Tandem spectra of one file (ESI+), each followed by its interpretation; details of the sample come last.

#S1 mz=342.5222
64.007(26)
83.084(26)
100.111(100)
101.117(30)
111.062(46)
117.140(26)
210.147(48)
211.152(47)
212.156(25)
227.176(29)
No confident match or formula. Observed at 11.2 min.

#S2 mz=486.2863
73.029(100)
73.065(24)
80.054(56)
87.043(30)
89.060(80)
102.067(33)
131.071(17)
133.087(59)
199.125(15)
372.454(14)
Unassigned. Observed at 11.4 min.

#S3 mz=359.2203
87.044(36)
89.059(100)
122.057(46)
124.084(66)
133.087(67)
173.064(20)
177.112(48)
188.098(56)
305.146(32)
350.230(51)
No annotation. Observed at 11.3 min.

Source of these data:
Source: Mus musculus
MS platform: 6545 Q-TOF LC/MS
Treatment: LPS, no vesicle treatment
Extract: chloroform-methanol-water (1:3:1)
Health: ARDS (acute respiratory distress syndrome)
Latitude and longitude as deposited: 40.00 N, 83.02 W
Material: bronchoalveolar lavage fluid
Dataset: Untargeted metabolomics of mice BALF (treatment of ARDS with EVs)
Accession: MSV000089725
